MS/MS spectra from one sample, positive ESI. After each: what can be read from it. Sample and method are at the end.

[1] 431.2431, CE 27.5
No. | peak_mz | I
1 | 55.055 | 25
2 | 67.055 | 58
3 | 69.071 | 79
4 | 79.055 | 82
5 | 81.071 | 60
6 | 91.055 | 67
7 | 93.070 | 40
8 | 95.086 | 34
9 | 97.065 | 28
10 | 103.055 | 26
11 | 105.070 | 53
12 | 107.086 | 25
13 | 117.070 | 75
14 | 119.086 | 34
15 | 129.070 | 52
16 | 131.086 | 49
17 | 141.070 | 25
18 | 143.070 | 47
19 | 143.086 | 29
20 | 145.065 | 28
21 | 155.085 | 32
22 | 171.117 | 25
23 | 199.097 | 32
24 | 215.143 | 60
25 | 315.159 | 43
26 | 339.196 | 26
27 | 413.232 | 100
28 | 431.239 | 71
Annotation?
By mass alone: 143.086 C11H11+, 143.070 C7H11O3+, 141.070 C11H9+, 131.086 C10H11+, 129.070 C10H9+, 119.086 C9H11+, 117.070 C9H9+, 107.086 C8H11+, 105.070 C8H9+, 103.055 C8H7+, 97.065 C6H9O+, 95.086 C7H11+, 93.070 C7H9+, 91.055 C7H7+, 81.071 C6H9+, 79.055 C6H7+. Often a marker: 91.055 (benzyl or tropylium); isomers are possible. No confident formula. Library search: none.

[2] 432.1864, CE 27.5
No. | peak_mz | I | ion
1 | 57.034 | 45 | C3H5O+
2 | 61.029 | 14 | C2H5O2+
3 | 69.034 | 38 | C4H5O+
4 | 71.013 | 4 | C3H3O2+
5 | 71.050 | 6 | C4H7O+
6 | 73.029 | 100 | C3H5O2+
7 | 85.029 | 58 | C4H5O2+
8 | 87.045 | 5 | C4H7O2+
9 | 93.070 | 4 | C7H9+
10 | 97.029 | 59 | C5H5O2+
11 | 107.049 | 4 | C7H7O+
12 | 109.029 | 4 | C6H5O2+
13 | 115.039 | 59 | C5H7O3+
14 | 121.065 | 73 | C8H9O+
15 | 127.039 | 17 | C6H7O3+
16 | 132.066 | 5 | 
17 | 133.050 | 18 | C5H9O4+
18 | 145.050 | 20 | C6H9O4+
19 | 150.076 | 12 | C5H12NO4+
20 | 163.061 | 5 | C6H11O5+
21 | 180.087 | 5 | C6H14NO5+
22 | 223.060 | 5 | C11H11O5+
23 | 287.055 | 22 | 
What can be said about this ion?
Tentatively Ptelatoside A, C=Cc1ccc(OC2OC(COC3OCC(O)C(O)C3O)C(O)C(O)C2O)cc1 or a related isomer (C19H26O10, [M+NH4]+).
Possible structures for C19H26O10 [M+NH4]+ (probability): Ptelatoside A, C=Cc1ccc(OC2OC(COC3OCC(O)C(O)C3O)C(O)C(O)C2O)cc1 0.33; none of these 0.67

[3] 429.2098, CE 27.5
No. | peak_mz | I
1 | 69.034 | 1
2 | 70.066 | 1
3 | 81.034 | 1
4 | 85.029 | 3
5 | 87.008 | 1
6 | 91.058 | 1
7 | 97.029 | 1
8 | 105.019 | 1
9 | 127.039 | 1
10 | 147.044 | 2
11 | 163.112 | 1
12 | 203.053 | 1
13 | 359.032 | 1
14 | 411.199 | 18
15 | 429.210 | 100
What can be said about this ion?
By mass alone: 163.112 C11H15O+, 127.039 C6H7O3+, 105.019 C3H5O4+, 81.034 C5H5O+. Ranked ion formulas (unconfirmed): C25H33O4S+ (score 0.29, explains 63%). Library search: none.

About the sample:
Species named by the depositors: Nephrolepis auriculata
Mass spectrometer: Q Exactive
Study: Reference metabolome of Nephrolepis auriculata, several tissues, redundant spectra removed
